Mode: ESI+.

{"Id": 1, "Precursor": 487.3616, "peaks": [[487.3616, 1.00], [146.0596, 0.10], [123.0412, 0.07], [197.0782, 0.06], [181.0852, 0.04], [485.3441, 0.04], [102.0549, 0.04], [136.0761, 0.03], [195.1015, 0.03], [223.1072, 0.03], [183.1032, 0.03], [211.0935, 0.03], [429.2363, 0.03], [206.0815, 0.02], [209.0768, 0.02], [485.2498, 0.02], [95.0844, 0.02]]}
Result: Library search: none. Formula: undetermined. Fragments with one fitting formula: 136.0761 C8H10NO+, 102.0549 C4H8NO2+. RT 9.2 min.

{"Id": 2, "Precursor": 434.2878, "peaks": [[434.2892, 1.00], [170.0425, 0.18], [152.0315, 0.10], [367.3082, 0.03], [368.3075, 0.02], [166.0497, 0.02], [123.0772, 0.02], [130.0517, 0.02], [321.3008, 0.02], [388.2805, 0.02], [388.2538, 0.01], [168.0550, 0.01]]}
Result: Tentatively the lipid FA 18:1 amide of glutamic acid (C23H41NO5, [M+Na]+). Confidence 0.59. RT 7.9 min.
Assigned peaks: m/z 434.2892 C23H41NNaO5+ precursor; m/z 388.2805 C22H39NNaO3+ (CH2O2 lost); m/z 170.0425 C5H9NNaO4+; m/z 166.0497 C8H8NO3+; m/z 152.0315 C5H7NNaO3+; m/z 123.0772 C6H12NaO+

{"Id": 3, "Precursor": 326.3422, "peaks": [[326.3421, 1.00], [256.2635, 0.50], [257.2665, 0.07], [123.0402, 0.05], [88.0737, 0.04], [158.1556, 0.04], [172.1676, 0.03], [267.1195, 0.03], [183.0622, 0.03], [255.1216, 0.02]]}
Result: Tentatively amylamine-C16:0, CCCCCCCCCCCCCCCC(=O)NCCCCC or a related isomer (C21H43NO, [M+H]+). This scan alone may not settle the call. Confidence 0.68. RT 9.5 min.
Assigned peaks: m/z 326.3421 C21H44NO+ precursor; m/z 256.2635 C16H34NO+ (C5H10 lost)

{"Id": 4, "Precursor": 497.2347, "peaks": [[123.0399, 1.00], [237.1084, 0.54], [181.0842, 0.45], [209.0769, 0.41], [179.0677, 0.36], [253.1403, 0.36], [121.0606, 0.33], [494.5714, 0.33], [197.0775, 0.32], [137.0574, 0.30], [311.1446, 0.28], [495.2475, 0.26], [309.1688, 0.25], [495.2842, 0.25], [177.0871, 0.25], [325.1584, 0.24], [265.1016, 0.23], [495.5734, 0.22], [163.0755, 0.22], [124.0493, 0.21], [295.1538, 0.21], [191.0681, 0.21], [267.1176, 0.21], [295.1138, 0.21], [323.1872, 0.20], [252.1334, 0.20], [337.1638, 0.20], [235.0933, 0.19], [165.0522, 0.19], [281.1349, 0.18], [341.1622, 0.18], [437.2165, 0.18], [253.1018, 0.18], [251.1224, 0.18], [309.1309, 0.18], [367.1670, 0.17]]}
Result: Best ion formula, uncertain: C23H38NaO10+. This scan alone may not settle the call. Confidence 0.59. RT 10.3 min.
Assigned peaks: m/z 437.2165 C23H33O8+ (H5NaO2 lost); m/z 337.1638 C18H25O6+; m/z 311.1446 C14H24NaO6+; m/z 309.1688 C17H25O5+; m/z 309.1309 C14H22NaO6+; m/z 295.1538 C16H23O5+; m/z 295.1138 C13H20NaO6+; m/z 281.1349 C13H22NaO5+; m/z 265.1016 C21H13+; m/z 253.1403 C12H22NaO4+; m/z 253.1018 C20H13+; m/z 237.1084 C11H18NaO4+; m/z 235.0933 C11H16NaO4+; m/z 209.0769 C9H14NaO4+; m/z 197.0775 C8H14NaO4+; m/z 191.0681 C9H12NaO3+; m/z 179.0677 C8H12NaO3+; m/z 165.0522 C7H10NaO3+; m/z 163.0755 C10H11O2+; m/z 137.0574 C6H10NaO2+

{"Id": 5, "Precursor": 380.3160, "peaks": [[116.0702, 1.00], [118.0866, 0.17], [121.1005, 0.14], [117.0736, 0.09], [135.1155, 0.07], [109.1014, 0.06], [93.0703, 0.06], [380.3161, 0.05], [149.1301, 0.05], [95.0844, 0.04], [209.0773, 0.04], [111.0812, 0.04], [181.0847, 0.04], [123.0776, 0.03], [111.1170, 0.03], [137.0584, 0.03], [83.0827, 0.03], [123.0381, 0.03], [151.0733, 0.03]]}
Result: Tentatively the lipid FA 18:2 amide of valine (C23H41NO3, [M+H]+). Confidence 0.65. RT 8.9 min.
Assigned peaks: m/z 380.3161 C23H42NO3+ precursor; m/z 135.1155 C10H15+; m/z 121.1005 C9H13+; m/z 118.0866 C5H12NO2+; m/z 116.0702 C5H10NO2+; m/z 109.1014 C8H13+; m/z 95.0844 C7H11+; m/z 93.0703 C7H9+

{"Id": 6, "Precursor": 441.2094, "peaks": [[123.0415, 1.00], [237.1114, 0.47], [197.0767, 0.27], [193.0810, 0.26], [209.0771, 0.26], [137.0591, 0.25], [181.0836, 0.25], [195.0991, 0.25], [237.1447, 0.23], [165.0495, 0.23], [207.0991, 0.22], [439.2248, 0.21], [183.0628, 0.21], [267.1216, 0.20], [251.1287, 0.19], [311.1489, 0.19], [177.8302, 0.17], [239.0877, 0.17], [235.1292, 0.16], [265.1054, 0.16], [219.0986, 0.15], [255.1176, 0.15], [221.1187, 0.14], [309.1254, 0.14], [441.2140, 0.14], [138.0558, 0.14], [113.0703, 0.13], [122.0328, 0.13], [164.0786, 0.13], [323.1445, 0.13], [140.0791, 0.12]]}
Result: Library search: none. Tentative formulas, best first: C18H29N6O7+ (91% of fragment height). Fragments with one fitting formula: 113.0703 C5H9N2O+. RT 9.7 min.

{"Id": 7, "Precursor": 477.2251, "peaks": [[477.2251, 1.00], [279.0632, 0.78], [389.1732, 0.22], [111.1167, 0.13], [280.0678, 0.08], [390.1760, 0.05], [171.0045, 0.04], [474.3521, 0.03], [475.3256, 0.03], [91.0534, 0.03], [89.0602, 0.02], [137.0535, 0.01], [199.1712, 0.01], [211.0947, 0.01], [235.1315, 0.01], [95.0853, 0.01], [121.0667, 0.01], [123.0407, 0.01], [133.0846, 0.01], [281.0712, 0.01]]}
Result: Tentatively CC(C)C(=O)OCC(C)(C)C(OC(=O)c1ccccc1C(=O)OCc1ccccc1)C(C)C or a related isomer (C27H34O6, [M+Na]+). Likely class: Benzene and substituted derivatives. Confidence 0.55. RT 8.5 min.
Assigned peaks: m/z 477.2251 C27H34NaO6+ precursor; m/z 111.1167 C8H15+
Structure candidates for C27H34O6 [M+Na]+, most likely first: 0.55 CC(C)C(=O)OCC(C)(C)C(OC(=O)c1ccccc1C(=O)OCc1ccccc1)C(C)C; 0.08 CCCC(=O)OCC(C)(C)C(OC(=O)c1ccccc1C(=O)OCc1ccccc1)C(C)C; 0.03 CC(C)C(=O)OC(C(C)C)C(C)(C)COC(=O)c1ccccc1C(=O)OCc1ccccc1 (in silico); 0.34 something else

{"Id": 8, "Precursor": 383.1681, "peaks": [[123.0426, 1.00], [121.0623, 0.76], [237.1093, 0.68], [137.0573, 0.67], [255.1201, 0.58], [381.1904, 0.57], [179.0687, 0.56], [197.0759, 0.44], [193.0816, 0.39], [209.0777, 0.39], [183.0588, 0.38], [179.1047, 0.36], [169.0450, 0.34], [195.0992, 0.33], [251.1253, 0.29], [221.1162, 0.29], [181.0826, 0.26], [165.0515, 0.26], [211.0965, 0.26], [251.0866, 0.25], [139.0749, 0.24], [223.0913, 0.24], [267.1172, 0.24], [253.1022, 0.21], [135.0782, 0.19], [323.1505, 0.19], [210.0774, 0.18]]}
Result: Ion C17H28NaO8+, likely [M+Na]+ of C17H28O8; structure open. Confidence 0.79. RT 10.8 min.
Assigned peaks: m/z 255.1201 C11H20NaO5+; m/z 251.1253 C12H20NaO4+; m/z 237.1093 C11H18NaO4+; m/z 221.1162 C13H17O3+; m/z 211.0965 C11H15O4+; m/z 209.0777 C9H14NaO4+; m/z 195.0992 C9H16NaO3+; m/z 181.0826 C8H14NaO3+; m/z 179.1047 C9H16NaO2+; m/z 165.0515 C7H10NaO3+; m/z 139.0749 C8H11O2+; m/z 137.0573 C6H10NaO2+; m/z 135.0782 C7H12NaO+; m/z 121.0623 C6H10NaO+

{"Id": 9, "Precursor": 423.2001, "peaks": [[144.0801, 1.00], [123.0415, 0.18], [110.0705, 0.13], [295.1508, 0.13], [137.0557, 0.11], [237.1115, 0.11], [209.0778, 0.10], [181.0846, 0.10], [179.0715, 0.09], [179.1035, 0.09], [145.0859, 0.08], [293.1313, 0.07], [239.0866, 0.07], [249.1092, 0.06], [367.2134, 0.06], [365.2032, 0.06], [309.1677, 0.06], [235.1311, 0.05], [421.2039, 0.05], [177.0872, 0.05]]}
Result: Best ion formula, uncertain: C20H32NaO8+. This scan alone may not settle the call. Some main peaks are unassigned, so the spectrum may be mixed. RT 9.6 min.

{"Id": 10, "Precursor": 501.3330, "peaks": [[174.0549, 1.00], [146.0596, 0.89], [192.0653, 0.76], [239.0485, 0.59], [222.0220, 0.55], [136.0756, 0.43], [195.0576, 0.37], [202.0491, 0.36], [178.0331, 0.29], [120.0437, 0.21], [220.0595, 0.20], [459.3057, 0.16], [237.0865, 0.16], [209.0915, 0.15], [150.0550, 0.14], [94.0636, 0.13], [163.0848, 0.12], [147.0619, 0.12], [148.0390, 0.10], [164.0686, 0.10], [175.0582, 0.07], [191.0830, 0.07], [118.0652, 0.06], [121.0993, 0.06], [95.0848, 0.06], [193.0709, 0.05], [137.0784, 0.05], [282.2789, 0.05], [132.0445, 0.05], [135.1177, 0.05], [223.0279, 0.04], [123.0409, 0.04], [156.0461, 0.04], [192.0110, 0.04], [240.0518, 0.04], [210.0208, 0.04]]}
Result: Best ion formula, uncertain: C29H45N2O5+. Confidence 0.80. RT 8.6 min.
Assigned peaks: m/z 282.2789 C18H36NO+; m/z 237.0865 C11H13N2O4+; m/z 220.0595 C11H10NO4+; m/z 209.0915 C10H13N2O3+; m/z 202.0491 C11H8NO3+; m/z 192.0653 C10H10NO3+; m/z 174.0549 C10H8NO2+; m/z 150.0550 C8H8NO2+; m/z 148.0390 C8H6NO2+; m/z 146.0596 C9H8NO+; m/z 136.0756 C8H10NO+; m/z 132.0445 C8H6NO+; m/z 120.0437 C7H6NO+; m/z 118.0652 C8H8N+; m/z 95.0848 C7H11+

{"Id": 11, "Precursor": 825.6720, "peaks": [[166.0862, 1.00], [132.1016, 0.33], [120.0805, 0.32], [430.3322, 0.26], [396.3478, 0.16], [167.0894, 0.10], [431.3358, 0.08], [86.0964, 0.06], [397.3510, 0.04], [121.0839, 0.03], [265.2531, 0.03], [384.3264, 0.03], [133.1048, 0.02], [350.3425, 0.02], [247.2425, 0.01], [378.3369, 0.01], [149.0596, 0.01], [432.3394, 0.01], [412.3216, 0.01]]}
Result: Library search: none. Formula: undetermined. Fragments with one fitting formula: 132.1016 C6H14NO2+, 120.0805 C8H10N+, 86.0964 C5H12N+. RT 9.0 min.

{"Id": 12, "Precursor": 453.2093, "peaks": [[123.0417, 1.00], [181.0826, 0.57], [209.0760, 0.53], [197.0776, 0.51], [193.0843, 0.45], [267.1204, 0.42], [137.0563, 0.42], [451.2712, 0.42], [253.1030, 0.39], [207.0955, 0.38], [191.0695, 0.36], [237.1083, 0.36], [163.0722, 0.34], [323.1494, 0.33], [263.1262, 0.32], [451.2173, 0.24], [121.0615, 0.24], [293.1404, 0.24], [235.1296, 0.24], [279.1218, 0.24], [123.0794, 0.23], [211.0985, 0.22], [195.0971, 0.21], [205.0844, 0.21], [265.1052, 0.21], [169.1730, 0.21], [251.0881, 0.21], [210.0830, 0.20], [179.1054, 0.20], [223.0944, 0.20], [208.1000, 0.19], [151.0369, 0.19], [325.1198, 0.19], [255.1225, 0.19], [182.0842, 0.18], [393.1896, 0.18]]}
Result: Best ion formula, uncertain: C21H34NaO9+. This scan alone may not settle the call. Confidence 0.77. RT 10.4 min.
Assigned peaks: m/z 393.1896 C21H29O7+ (H5NaO2 lost); m/z 323.1494 C17H23O6+; m/z 279.1218 C15H19O5+; m/z 267.1204 C12H20NaO5+; m/z 263.1262 C15H19O4+; m/z 255.1225 C13H19O5+; m/z 253.1030 C11H18NaO5+; m/z 251.0881 C11H16NaO5+; m/z 237.1083 C11H18NaO4+; m/z 235.1296 C12H20NaO3+; m/z 223.0944 C10H16NaO4+; m/z 205.0844 C12H13O3+; m/z 197.0776 C8H14NaO4+; m/z 191.0695 C11H11O3+; m/z 181.0826 C8H14NaO3+; m/z 179.1054 C11H15O2+; m/z 163.0722 C8H12NaO2+; m/z 151.0369 C6H8NaO3+; m/z 137.0563 C6H10NaO2+; m/z 123.0794 C8H11O+; m/z 123.0417 C5H8NaO2+; m/z 121.0615 C6H10NaO+

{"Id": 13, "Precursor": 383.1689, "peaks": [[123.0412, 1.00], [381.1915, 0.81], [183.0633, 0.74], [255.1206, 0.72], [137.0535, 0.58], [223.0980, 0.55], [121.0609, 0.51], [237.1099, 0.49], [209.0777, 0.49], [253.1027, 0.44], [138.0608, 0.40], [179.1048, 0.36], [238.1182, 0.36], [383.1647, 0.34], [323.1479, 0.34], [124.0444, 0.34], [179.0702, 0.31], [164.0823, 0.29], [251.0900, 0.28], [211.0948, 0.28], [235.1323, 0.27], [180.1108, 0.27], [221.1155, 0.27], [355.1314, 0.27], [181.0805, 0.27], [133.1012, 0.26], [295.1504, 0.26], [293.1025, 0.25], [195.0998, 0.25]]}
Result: Ion C17H28NaO8+, likely [M+Na]+ of C17H28O8; structure open. This scan alone may not settle the call. Confidence 0.83. RT 10.3 min.
Assigned peaks: m/z 383.1647 C17H28NaO8+ precursor; m/z 323.1479 C17H23O6+ (H5NaO2 lost); m/z 295.1504 C14H24NaO5+ (C3H4O3 lost); m/z 255.1206 C11H20NaO5+; m/z 238.1182 C13H18O4+•; m/z 237.1099 C11H18NaO4+; m/z 235.1323 C14H19O3+; m/z 209.0777 C9H14NaO4+; m/z 183.0633 C7H12NaO4+; m/z 179.1048 C9H16NaO2+; m/z 179.0702 C10H11O3+; m/z 164.0823 C10H12O2+•; m/z 133.1012 C10H13+; m/z 123.0412 C5H8NaO2+

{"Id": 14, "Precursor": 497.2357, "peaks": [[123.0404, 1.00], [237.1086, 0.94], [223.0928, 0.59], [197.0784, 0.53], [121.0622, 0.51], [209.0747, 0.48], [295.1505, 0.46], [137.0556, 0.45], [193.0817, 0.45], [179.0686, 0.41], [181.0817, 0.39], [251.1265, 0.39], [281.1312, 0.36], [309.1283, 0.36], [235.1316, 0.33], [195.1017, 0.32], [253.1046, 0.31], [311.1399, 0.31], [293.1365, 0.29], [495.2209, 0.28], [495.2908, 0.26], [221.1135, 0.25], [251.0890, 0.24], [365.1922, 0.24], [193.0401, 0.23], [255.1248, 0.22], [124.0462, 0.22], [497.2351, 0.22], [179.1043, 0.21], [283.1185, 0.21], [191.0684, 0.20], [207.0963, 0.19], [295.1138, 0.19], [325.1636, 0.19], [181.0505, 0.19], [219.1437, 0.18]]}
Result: Ion C23H38NaO10+, likely [M+Na]+ of C23H38O10; structure open. Confidence 0.87. RT 10.8 min.
Assigned peaks: m/z 497.2351 C23H38NaO10+ precursor; m/z 365.1922 C18H30NaO6+; m/z 325.1636 C17H25O6+; m/z 295.1505 C14H24NaO5+; m/z 295.1138 C13H20NaO6+; m/z 253.1046 C11H18NaO5+; m/z 251.1265 C14H19O4+; m/z 251.0890 C11H16NaO5+; m/z 237.1086 C11H18NaO4+; m/z 235.1316 C14H19O3+; m/z 223.0928 C10H16NaO4+; m/z 221.1135 C11H18NaO3+; m/z 197.0784 C8H14NaO4+; m/z 195.1017 C11H15O3+; m/z 191.0684 C9H12NaO3+; m/z 179.1043 C9H16NaO2+; m/z 123.0404 C5H8NaO2+; m/z 121.0622 C6H10NaO+

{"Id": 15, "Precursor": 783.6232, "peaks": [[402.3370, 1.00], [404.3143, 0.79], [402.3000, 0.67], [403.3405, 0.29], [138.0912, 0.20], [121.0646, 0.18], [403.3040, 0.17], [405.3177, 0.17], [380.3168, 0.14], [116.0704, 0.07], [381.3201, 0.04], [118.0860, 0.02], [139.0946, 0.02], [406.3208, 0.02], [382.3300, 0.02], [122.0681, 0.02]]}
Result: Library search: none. Formula: undetermined. Fragments with one fitting formula: 138.0912 C8H12NO+, 121.0646 C8H9O+, 116.0704 C5H10NO2+. RT 8.8 min.

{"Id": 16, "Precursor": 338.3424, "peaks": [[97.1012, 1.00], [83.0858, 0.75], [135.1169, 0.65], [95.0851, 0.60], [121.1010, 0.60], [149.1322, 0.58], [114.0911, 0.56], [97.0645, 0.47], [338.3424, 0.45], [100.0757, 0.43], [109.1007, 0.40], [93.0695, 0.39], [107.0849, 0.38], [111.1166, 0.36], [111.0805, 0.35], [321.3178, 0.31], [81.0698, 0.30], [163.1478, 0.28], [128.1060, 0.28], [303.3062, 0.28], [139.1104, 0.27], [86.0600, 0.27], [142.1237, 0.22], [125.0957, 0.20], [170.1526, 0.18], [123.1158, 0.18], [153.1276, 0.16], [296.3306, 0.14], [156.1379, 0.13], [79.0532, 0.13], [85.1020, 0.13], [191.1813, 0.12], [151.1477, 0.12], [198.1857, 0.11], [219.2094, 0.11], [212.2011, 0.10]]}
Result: Ion C22H44NO+, likely [M+H]+ of C22H43NO; structure open. Likely class: Fatty Acyls. Confidence 0.98. RT 9.9 min.
Assigned peaks: m/z 338.3424 C22H44NO+ precursor; m/z 296.3306 C20H42N+ (C2H2O lost); m/z 212.2011 C13H26NO+; m/z 198.1857 C12H24NO+; m/z 170.1526 C10H20NO+; m/z 163.1478 C12H19+; m/z 156.1379 C9H18NO+; m/z 153.1276 C10H17O+; m/z 151.1477 C11H19+; m/z 149.1322 C11H17+; m/z 139.1104 C9H15O+; m/z 135.1169 C10H15+; m/z 128.1060 C7H14NO+; m/z 125.0957 C8H13O+; m/z 123.1158 C9H15+; m/z 121.1010 C9H13+; m/z 114.0911 C6H12NO+; m/z 111.1166 C8H15+; m/z 111.0805 C7H11O+; m/z 109.1007 C8H13+; m/z 107.0849 C8H11+; m/z 100.0757 C5H10NO+; m/z 97.1012 C7H13+; m/z 97.0645 C6H9O+; m/z 95.0851 C7H11+; m/z 93.0695 C7H9+; m/z 86.0600 C4H8NO+; m/z 83.0858 C6H11+; m/z 81.0698 C6H9+; m/z 79.0532 C6H7+

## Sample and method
Acquired on: maXis
Sample: material: synthetic N-acyl amide mixture from C18:1 fatty acid; run type: standard; method: LC-MS/MS positive mode, maXis Q-ToF
Study: Synthetic mixtures of acyl amides
